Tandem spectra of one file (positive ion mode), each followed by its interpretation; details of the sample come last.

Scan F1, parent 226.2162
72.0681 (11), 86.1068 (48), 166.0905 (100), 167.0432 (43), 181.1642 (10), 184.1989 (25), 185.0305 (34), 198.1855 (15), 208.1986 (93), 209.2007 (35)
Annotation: Mass differences fit C2H4 to 198.1855. It comes off at 89.4 min.

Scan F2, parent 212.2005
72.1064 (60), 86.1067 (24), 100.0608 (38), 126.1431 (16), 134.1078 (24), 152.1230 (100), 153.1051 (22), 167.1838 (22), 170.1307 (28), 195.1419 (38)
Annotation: Best ion formula, uncertain: C13H26NO+. Some main peaks are unassigned, so the spectrum may be mixed. It comes off at 89.5 min.

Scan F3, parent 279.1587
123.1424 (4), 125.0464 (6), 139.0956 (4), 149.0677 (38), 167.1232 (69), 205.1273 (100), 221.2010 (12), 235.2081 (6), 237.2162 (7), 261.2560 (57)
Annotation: Best ion formula, uncertain: C16H23O4+. Some main peaks are unassigned, so the spectrum may be mixed. It comes off at 89.5 min.

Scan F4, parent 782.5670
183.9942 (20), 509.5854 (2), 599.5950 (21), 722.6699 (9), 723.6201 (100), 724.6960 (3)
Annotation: The ion is C42H82NNaO8P+. A better scan would help confirm this. Some main peaks are unassigned, so the spectrum may be mixed. It comes off at 89.7 min.

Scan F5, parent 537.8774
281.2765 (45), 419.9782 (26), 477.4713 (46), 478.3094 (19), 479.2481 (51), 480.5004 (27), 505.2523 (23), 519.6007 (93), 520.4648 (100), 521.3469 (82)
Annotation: Likely inorganic or metal-containing ion. A better scan would help confirm this. (p = 0.78). It comes off at 89.8 min.

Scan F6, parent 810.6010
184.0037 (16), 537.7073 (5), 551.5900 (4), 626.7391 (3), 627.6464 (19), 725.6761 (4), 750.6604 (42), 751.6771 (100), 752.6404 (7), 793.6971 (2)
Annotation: Best ion formula, uncertain: C46H85NO8P+. A better scan would help confirm this. Some main peaks are unassigned, so the spectrum may be mixed. It comes off at 89.9 min.

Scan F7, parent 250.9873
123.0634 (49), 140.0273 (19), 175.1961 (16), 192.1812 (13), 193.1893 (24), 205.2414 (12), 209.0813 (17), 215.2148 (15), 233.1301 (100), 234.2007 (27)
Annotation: Likely inorganic or metal-containing ion. A better scan would help confirm this. (p = 0.78). It comes off at 89.9 min.

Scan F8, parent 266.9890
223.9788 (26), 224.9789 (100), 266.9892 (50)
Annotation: Likely inorganic or metal-containing ion. (p = 0.80). It comes off at 90.0 min.

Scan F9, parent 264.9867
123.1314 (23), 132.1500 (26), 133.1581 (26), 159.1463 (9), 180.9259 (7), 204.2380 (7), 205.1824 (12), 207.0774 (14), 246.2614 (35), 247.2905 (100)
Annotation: Not annotated. It comes off at 90.0 min.

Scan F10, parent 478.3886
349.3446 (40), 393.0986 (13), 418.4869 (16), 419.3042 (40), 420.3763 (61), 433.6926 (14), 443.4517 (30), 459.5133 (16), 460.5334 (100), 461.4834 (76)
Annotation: Best ion formula, uncertain: C29H52NO4+. Some main peaks are unassigned, so the spectrum may be mixed. It comes off at 90.1 min.

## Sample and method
Species: Papio anubis
MS platform: LTQ Orbitrap Velos (Thermo Scientific)
Sample: material: fetal cardiac tissue
Dataset: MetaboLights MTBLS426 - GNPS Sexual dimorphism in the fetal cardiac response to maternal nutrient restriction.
